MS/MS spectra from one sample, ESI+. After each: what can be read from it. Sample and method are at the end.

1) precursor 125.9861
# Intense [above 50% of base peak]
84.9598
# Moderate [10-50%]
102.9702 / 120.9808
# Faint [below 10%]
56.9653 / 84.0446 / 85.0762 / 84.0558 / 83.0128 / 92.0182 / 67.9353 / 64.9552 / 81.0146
Reads as calcium adduct ion (CaC3H4NO2+). (p = 0.65). RT 7.3 min.

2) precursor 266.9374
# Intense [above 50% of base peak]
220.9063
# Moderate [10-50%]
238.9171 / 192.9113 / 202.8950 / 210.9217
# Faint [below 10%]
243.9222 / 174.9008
Likely inorganic or metal-containing ion. (p = 0.80). RT 7.3 min.

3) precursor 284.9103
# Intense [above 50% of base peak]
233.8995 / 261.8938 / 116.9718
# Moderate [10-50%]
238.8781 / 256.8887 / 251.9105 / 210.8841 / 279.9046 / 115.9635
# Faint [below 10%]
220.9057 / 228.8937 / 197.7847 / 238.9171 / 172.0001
Likely inorganic or metal-containing ion. (p = 0.80). RT 7.2 min.

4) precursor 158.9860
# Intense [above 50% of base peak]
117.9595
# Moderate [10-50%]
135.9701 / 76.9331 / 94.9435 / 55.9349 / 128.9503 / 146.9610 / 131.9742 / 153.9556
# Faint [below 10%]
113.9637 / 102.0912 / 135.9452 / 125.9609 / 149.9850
Likely inorganic or metal-containing ion. (p = 0.80). RT 7.2 min.

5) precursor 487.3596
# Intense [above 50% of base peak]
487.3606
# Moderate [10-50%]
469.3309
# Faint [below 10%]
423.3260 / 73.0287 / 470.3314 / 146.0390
Composition C25H52NaO7+; not identified further. Another ion of the same compound would help confirm this. RT 7.3 min.

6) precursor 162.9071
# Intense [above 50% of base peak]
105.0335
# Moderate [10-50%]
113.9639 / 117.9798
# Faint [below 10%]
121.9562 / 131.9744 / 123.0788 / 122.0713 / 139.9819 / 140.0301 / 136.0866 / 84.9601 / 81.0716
Unknown. RT 7.4 min.

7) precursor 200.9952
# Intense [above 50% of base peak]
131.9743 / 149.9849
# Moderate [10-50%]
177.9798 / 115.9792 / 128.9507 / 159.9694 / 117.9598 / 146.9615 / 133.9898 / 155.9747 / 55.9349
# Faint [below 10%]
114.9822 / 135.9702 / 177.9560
Likely inorganic or metal-containing ion. (p = 0.80). RT 7.4 min.

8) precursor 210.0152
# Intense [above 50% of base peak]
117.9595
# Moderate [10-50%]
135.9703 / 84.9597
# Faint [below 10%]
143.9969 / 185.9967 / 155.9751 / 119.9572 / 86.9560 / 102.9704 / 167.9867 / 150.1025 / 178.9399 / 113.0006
Likely inorganic or metal-containing ion. (p = 0.80). RT 7.2 min.

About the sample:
Species: Homo sapiens
Mass spectrometer: Q Exactive
Study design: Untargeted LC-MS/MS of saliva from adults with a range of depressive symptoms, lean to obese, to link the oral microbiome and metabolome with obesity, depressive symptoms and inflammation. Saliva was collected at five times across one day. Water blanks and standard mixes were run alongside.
Time: waking
Material: saliva
Extract: 80% methanol
Study: SEED - Saliva Dataset
Accession: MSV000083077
